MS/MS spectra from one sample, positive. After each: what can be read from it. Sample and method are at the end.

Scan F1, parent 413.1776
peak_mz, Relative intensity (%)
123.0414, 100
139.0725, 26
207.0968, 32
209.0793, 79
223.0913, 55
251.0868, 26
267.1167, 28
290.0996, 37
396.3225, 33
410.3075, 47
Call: No annotation. RT 4.9 min.

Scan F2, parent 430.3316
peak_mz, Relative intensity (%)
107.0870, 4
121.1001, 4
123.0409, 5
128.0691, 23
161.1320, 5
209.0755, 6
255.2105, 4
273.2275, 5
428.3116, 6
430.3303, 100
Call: Ion formula probably C27H44NO3+. (p = 0.89). RT 4.8 min.
Assigned peaks: 430.3303 precursor | 255.2105 C19H27+ | 161.1320 C12H17+ | 128.0691 C6H10NO2+ | 121.1001 C9H13+

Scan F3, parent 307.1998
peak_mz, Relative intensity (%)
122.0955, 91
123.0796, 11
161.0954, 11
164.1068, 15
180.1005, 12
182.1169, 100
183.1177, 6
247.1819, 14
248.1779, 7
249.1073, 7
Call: Ion formula probably C17H27N2O3+. (p = 0.51). RT 4.9 min.
Assigned peaks: 182.1169 C10H16NO2+ | 180.1005 C10H14NO2+ | 164.1068 C10H14NO+ | 161.0954 C11H13O+ | 122.0955 C8H12N+

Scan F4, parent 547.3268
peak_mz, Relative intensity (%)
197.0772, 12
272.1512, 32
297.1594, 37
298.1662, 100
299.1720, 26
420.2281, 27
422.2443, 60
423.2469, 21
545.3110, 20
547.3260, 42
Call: Likely formula C32H42N4O4 ([M+H]+, ion C32H43N4O4+). This scan alone may not settle the call. (p = 0.71). RT 4.9 min.
Assigned peaks: 547.3260 precursor | 422.2443 C30H32NO+ | 420.2281 C30H30NO+ | 298.1662 C18H22N2O2+• | 297.1594 C18H21N2O2+ | 272.1512 C16H20N2O2+•

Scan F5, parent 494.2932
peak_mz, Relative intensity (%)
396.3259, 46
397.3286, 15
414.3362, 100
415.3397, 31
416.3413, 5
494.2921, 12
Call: Ion formula probably C27H44NO5S+. This scan alone may not settle the call. (p = 0.78). RT 4.7 min.
Assigned peaks: 494.2921 precursor | 414.3362 C27H44NO2+

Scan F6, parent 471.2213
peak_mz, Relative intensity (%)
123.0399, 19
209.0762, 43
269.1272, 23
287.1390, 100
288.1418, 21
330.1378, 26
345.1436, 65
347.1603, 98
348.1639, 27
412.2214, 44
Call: Unassigned. RT 4.9 min.

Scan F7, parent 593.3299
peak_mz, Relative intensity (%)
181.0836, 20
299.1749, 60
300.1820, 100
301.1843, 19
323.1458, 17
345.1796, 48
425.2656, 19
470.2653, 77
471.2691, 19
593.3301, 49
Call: Likely formula C33H44N4O6 ([M+H]+, ion C33H45N4O6+). Likely class: Tetrapyrroles and derivatives. This scan alone may not settle the call. (p = 0.78). RT 4.9 min.
Assigned peaks: 593.3301 precursor | 470.2653 C31H36NO3+ | 345.1796 C19H25N2O4+ | 323.1458 C17H23O6+ | 300.1820 C18H24N2O2+• | 299.1749 C18H23N2O2+
Structure candidates for C33H44N4O6 [M+H]+, most likely first: CCC1=C(C)C(=O)NC1CC1=NC(=Cc2[nH]c(CC3NC(=O)C(CC)C3C)c(C)c2CCC(=O)O)C(CCC(=O)O)=C1C (in silico) (0.09) | CCC=C(C)C(Cc1[nH]c(C=C2N=C(CC3NC(=O)C(C)=C3CC)C(C)=C2CCC(=O)O)c(CCC(=O)O)c1C)NC=O (0.03) | none of these (0.88)

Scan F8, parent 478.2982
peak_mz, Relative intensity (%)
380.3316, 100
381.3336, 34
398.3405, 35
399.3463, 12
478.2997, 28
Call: Ion formula probably C27H44NO4S+. Another ion of the same compound would help confirm this. RT 5.0 min.

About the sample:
Organism listed for the study: Homo sapiens
Mass spectrometer: maXis
Method: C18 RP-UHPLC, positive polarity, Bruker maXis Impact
Extract: ethanol
Project: CIAO C18-LC-MS/MS Positive Polarity
Repository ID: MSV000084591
